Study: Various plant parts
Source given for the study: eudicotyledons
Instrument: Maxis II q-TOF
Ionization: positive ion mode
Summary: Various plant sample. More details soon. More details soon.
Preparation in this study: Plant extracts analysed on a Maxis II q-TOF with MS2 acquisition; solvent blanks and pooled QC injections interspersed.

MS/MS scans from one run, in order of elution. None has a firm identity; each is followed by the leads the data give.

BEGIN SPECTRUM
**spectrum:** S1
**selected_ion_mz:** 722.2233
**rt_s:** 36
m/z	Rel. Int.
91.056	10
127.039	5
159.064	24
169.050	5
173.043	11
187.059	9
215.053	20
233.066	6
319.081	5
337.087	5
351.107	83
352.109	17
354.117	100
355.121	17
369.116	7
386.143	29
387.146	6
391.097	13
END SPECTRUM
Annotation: Tentative formulas, best first: C40H36NO12+ (100% of fragment height).

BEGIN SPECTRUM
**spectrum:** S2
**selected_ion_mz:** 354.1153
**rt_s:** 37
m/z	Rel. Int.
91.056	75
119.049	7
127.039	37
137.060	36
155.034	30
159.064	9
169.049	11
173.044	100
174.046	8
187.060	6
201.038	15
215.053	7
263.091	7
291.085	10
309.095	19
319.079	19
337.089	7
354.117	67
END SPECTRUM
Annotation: Tentative formulas, best first: C14H21NNaO8+ (100% of fragment height); C16H20NO8+ (97% of fragment height). Neutral losses: H2O + NH3 to 319.079, CH3NO to 309.095.

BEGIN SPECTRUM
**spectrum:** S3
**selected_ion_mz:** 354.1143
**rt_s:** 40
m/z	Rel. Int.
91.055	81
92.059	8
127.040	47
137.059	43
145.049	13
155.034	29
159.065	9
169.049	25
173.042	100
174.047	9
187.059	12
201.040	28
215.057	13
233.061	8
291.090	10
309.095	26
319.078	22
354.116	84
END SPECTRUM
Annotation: Tentative formulas, best first: C12H24N3O5S2+ (100% of fragment height). Neutral losses: H2O + NH3 to 319.078, CH3NO to 309.095.

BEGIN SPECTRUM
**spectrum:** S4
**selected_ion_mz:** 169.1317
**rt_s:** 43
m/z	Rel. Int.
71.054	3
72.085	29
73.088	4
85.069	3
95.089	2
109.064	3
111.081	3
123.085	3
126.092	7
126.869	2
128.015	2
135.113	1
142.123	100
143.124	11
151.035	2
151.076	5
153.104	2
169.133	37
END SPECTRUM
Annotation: C9H17N2O+; most likely C9H16N2O as [M+H]+. No structure assigned. This scan alone may not settle the call. (p = 0.77).
Assigned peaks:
169.133: C9H17N2O+ (precursor)
142.123: C8H16NO+ (HCN lost)
126.092: C7H12NO+ (C2H5N lost)

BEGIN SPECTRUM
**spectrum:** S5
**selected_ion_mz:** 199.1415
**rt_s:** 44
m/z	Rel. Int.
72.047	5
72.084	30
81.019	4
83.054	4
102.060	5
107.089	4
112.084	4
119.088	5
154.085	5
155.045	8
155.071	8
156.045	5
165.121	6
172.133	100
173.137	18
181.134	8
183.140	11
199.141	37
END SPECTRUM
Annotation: Best ion formula, uncertain: C10H19N2O2+. Another ion of the same compound would help confirm this. (p = 0.74).
Assigned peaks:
199.141: C10H19N2O2+ (precursor)
181.134: C10H17N2O+ (H2O lost)
172.133: C9H18NO2+ (HCN lost)
154.085: C8H12NO2+ (C2H7N lost)

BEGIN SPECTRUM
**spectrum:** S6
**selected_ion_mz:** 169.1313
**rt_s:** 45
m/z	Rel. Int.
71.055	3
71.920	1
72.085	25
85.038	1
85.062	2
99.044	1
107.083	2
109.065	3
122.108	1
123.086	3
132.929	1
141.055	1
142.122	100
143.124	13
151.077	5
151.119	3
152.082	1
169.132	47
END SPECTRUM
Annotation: C9H17N2O+; most likely C9H16N2O as [M+H]+. No structure assigned. This scan alone may not settle the call. (p = 0.77).
Assigned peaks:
169.132: C9H17N2O+ (precursor)
142.122: C8H16NO+ (HCN lost)

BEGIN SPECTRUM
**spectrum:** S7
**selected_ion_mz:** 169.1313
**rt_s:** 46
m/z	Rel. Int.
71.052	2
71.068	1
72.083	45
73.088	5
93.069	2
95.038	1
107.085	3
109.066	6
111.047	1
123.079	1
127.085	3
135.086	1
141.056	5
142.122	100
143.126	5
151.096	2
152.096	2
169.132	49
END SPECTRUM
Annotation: C9H17N2O+; most likely C9H16N2O as [M+H]+. No structure assigned. (p = 0.80).
Assigned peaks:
169.132: C9H17N2O+ (precursor)
142.122: C8H16NO+ (HCN lost)
109.066: C7H9O+ (C2H8N2 lost)

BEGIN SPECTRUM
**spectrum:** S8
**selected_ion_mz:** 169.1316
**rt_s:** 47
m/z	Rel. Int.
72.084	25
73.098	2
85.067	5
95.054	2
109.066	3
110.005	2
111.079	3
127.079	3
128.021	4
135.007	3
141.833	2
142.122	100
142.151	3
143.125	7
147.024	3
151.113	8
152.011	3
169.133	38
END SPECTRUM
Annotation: C9H17N2O+; most likely C9H16N2O as [M+H]+. No structure assigned. (p = 0.80).
Assigned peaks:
169.133: C9H17N2O+ (precursor)
142.122: C8H16NO+ (HCN lost)
85.067: C5H9O+ (C4H8N2 lost)

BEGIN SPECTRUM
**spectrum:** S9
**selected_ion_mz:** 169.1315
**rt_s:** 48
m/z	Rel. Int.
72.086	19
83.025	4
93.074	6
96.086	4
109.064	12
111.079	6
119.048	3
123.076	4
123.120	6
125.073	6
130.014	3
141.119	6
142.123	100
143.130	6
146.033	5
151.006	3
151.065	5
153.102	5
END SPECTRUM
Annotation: C9H17N2O+; most likely C9H16N2O as [M+H]+. No structure assigned. This scan alone may not settle the call. (p = 0.77).
Assigned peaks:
153.102: C8H13N2O+ (CH4 lost)
142.123: C8H16NO+ (HCN lost)
111.079: C7H11O+ (C2H6N2 lost)
109.064: C7H9O+ (C2H8N2 lost)

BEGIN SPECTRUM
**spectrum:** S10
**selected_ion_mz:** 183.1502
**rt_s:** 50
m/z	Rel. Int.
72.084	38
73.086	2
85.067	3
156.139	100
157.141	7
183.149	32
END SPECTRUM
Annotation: Best ion formula, uncertain: C10H19N2O+. (p = 0.59).
Assigned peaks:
183.149: C10H19N2O+ (precursor)
156.139: C9H18NO+ (HCN lost)

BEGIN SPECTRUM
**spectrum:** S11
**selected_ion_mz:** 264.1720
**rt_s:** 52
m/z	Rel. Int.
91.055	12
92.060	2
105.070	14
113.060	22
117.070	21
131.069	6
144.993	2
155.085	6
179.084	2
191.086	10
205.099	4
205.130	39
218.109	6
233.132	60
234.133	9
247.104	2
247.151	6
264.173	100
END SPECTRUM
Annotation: The ion is C19H22N+. This scan alone may not settle the call. (p = 0.98).
Assigned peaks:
264.173: C19H22N+ (precursor)
233.132: C18H17+ (CH5N lost)
205.099: C16H13+ (C3H9N lost)
191.086: C15H11+ (C4H11N lost)
155.085: C12H11+ (C7H11N lost)
117.070: C9H9+ (C10H13N lost)
105.070: C8H9+ (C11H13N lost)
91.055: C7H7+ (C12H15N lost)

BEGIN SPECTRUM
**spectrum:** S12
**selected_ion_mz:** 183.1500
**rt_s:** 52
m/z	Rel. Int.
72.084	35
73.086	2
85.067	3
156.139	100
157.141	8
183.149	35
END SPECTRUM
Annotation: Best ion formula, uncertain: C10H19N2O+. (p = 0.59).
Assigned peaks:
183.149: C10H19N2O+ (precursor)
156.139: C9H18NO+ (HCN lost)

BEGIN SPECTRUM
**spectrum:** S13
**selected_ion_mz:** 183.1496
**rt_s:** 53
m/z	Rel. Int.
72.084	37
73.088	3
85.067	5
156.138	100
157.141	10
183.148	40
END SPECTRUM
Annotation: Best ion formula, uncertain: C10H19N2O+. (p = 0.59).
Assigned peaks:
183.148: C10H19N2O+ (precursor)
156.138: C9H18NO+ (HCN lost)

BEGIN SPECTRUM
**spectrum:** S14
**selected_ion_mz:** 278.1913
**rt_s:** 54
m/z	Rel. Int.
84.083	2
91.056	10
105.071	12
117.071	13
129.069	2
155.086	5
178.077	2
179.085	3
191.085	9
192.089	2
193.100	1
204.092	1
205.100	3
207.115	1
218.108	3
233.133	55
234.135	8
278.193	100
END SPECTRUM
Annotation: Best ion formula, uncertain: C20H24N+. This scan alone may not settle the call. (p = 0.77).
Assigned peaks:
278.193: C20H24N+ (precursor)
233.133: C18H17+ (C2H7N lost)
205.100: C16H13+ (C4H11N lost)
191.085: C15H11+ (C5H13N lost)
179.085: C14H11+ (C6H13N lost)
155.086: C12H11+ (C8H13N lost)
117.071: C9H9+ (C11H15N lost)
105.071: C8H9+ (C12H15N lost)

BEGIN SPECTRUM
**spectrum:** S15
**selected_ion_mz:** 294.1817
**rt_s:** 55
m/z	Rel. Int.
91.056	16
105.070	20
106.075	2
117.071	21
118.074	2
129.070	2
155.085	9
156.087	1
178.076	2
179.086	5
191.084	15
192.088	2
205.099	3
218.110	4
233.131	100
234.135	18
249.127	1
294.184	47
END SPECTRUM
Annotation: Best ion formula, uncertain: C20H24NO+. (p = 0.67).
Assigned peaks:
294.184: C20H24NO+ (precursor)
233.131: C18H17+ (C2H7NO lost)
191.084: C15H11+ (C5H13NO lost)
179.086: C14H11+ (C6H13NO lost)
155.085: C12H11+ (C8H13NO lost)
117.071: C9H9+ (C11H15NO lost)
105.070: C8H9+ (C12H15NO lost)

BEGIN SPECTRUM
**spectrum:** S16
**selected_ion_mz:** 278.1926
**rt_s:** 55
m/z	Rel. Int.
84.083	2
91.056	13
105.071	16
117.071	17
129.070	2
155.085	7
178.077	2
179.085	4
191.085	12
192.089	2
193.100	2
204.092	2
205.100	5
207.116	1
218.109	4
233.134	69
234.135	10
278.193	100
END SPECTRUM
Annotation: Best ion formula, uncertain: C20H24N+. This scan alone may not settle the call. (p = 0.72).
Assigned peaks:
278.193: C20H24N+ (precursor)
233.134: C18H17+ (C2H7N lost)
205.100: C16H13+ (C4H11N lost)
191.085: C15H11+ (C5H13N lost)
179.085: C14H11+ (C6H13N lost)
155.085: C12H11+ (C8H13N lost)
117.071: C9H9+ (C11H15N lost)
105.071: C8H9+ (C12H15N lost)

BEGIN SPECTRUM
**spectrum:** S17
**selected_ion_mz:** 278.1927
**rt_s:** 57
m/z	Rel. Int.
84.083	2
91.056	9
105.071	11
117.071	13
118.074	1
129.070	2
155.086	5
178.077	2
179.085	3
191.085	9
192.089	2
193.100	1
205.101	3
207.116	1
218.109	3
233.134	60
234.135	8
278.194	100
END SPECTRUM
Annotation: Tentative formulas, best first: C17H28NS+ (47% of fragment height); C20H24N+ (75% of fragment height). Neutral losses: C2H7N to 233.134.

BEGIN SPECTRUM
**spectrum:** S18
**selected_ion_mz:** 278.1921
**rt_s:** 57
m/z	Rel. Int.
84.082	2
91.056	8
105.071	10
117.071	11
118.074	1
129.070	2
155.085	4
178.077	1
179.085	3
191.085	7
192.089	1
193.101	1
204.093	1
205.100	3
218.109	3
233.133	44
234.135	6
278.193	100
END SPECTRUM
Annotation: Best ion formula, uncertain: C20H24N+. This scan alone may not settle the call. (p = 0.69).
Assigned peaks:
233.133: C18H17+ (C2H7N lost)
205.100: C16H13+ (C4H11N lost)
191.085: C15H11+ (C5H13N lost)
179.085: C14H11+ (C6H13N lost)
155.085: C12H11+ (C8H13N lost)
117.071: C9H9+ (C11H15N lost)
105.071: C8H9+ (C12H15N lost)

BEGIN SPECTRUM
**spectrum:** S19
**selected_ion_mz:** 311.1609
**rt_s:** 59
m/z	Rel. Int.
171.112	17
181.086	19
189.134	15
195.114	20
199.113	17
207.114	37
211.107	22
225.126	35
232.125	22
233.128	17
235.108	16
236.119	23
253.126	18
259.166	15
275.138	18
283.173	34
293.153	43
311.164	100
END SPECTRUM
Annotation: Tentative formulas, best first: C18H24NaO3+ (81% of fragment height). Neutral losses: 2 H2O to 275.138.

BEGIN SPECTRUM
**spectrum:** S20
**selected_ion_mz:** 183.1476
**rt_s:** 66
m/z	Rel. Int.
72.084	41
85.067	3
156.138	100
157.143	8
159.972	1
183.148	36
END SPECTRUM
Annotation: C10H19N2O+; most likely C10H18N2O as [M+H]+. No structure assigned. This scan alone may not settle the call. (p = 0.92).
Candidates, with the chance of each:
N-(1-cyano-2-methylpropyl)-3-methylbutanamide, CC(C)CC(=O)NC(C#N)C(C)C as [M+H]+ (0.07)
Valrocemide, CCCC(CCC)C(=O)NCC(N)=O as [M+H-H2O]+ (0.04)
N-(1-cyano-2-methylpropyl)-2,2-dimethylpropanamide, CC(C)C(C#N)NC(=O)C(C)(C)C as [M+H]+ (0.03)
none of these (0.86)
Assigned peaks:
183.148: C10H19N2O+ (precursor)
156.138: C9H18NO+ (HCN lost)

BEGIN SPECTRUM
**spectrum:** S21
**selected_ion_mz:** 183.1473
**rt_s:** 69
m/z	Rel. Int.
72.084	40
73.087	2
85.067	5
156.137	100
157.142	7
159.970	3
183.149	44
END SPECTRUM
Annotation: C10H19N2O+; most likely C10H18N2O as [M+H]+. No structure assigned. This scan alone may not settle the call. (p = 0.92).
Candidates, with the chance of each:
N-(1-cyano-2-methylpropyl)-3-methylbutanamide, CC(C)CC(=O)NC(C#N)C(C)C as [M+H]+ (0.07)
Valrocemide, CCCC(CCC)C(=O)NCC(N)=O as [M+H-H2O]+ (0.04)
N-(1-cyano-2-methylpropyl)-2,2-dimethylpropanamide, CC(C)C(C#N)NC(=O)C(C)(C)C as [M+H]+ (0.03)
none of these (0.86)
Assigned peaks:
183.149: C10H19N2O+ (precursor)
156.137: C9H18NO+ (HCN lost)

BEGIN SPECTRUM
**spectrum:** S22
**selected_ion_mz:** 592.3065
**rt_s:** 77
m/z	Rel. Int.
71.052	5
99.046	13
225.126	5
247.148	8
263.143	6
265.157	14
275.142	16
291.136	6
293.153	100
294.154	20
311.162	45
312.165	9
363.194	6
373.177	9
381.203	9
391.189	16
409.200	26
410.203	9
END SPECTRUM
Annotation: Best ion formula, uncertain: C31H46NO10+. (p = 0.59).
Assigned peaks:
381.203: C24H29O4+
311.162: C20H23O3+
293.153: C20H21O2+
291.136: C20H19O2+
275.142: C20H19O+
265.157: C19H21O+
263.143: C19H19O+
247.148: C19H19+
225.126: C16H17O+
99.046: C5H7O2+

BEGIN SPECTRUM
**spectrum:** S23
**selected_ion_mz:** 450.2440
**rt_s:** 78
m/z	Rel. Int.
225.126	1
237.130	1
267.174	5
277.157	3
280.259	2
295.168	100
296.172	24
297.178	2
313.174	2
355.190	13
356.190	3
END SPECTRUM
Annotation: Tentative formulas, best first: C22H37NNaO7+ (94% of fragment height).

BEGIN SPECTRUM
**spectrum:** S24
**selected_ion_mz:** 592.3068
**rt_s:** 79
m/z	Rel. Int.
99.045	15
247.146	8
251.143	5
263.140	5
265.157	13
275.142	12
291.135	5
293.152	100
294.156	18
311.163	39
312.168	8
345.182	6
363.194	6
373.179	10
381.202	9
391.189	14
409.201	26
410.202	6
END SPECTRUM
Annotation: Best ion formula, uncertain: C31H46NO10+. (p = 0.59).
Assigned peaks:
409.201: C18H33O10+ (C13H13N lost)
381.202: C24H29O4+
311.163: C20H23O3+
293.152: C20H21O2+
291.135: C20H19O2+
275.142: C20H19O+
265.157: C19H21O+
263.140: C19H19O+
251.143: C18H19O+
247.146: C19H19+
99.045: C5H7O2+

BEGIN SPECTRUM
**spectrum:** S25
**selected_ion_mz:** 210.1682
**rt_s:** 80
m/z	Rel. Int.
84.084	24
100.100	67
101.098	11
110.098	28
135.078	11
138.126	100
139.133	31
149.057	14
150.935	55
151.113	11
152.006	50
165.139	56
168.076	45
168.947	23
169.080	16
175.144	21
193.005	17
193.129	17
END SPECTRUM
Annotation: No confident match or formula.
